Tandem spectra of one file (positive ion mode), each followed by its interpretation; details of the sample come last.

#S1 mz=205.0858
	(48.035,7)
	(57.070,18) [C4H9+]
	(79.030,8)
	(81.922,7)
	(84.960,9)
	(110.059,8)
	(118.875,8)
	(149.023,100) [C8H5O3+ loss of C4H8]
	(202.078,63)
	(203.084,9)
	(205.086,12)
Call: Ion formula probably C12H13O3+. Confidence 0.65. Retention 190 s. Energy setting: 21.
Chance of each structure for C12H14O4 [M+H-H2O]+: Monobutyl phthalate, CCCCOC(=O)c1ccccc1C(=O)O: 29%; none of these: 71%

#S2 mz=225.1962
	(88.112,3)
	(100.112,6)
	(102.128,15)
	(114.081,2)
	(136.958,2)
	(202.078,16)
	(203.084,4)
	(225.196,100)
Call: Ion formula probably C13H25N2O+. Retention 190 s. Energy setting: 21.

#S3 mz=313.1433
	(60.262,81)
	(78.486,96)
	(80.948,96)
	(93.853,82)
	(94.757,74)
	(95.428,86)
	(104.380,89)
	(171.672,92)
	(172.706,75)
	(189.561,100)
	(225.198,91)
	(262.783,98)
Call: Ion formula probably C19H21O4+. A better scan would help confirm this. Much of the strong signal is not assigned to this ion. Retention 191 s. Energy setting: 21.

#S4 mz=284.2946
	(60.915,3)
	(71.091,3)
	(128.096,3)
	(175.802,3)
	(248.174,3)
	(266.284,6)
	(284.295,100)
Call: Ion formula C18H38NO+; adduct and structure open. Retention 191 s. Energy setting: 21.

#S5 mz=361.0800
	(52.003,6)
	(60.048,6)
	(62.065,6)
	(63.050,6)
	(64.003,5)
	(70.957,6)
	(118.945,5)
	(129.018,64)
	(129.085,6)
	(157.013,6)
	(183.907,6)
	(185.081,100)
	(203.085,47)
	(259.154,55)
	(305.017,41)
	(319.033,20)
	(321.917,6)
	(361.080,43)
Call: Likely metal adduct ion. A better scan would help confirm this. Confidence 0.74. The spectrum may be mixed. Retention 193 s. Energy setting: 21.

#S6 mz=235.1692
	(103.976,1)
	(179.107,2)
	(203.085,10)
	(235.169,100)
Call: Ion formula probably C15H23O2+. Retention 194 s. Energy setting: 21.

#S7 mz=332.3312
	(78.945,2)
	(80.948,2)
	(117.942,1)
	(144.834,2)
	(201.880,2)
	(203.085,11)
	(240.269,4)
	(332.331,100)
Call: Ion formula C23H42N+; adduct and structure open. Retention 194 s. Energy setting: 21.

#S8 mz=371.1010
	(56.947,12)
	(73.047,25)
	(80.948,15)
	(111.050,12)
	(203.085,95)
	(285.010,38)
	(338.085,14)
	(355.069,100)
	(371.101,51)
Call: Likely siloxane background ion. Confidence 0.95. Retention 195 s. Energy setting: 21.

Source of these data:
Organism: Homo sapiens; human cytomegalovirus
Mass spectrometer: Thermo Orbitrap Exploris 240
This injection: time: 72 hours post infection; dose: 100 ug/mL; material: cultured primary fibroblast cells; strain: primary human foreskin fibroblasts (HFF); treatment: HCMV infection with phosphonoacetic acid; method: positive mode, reversed phase C18
Dataset: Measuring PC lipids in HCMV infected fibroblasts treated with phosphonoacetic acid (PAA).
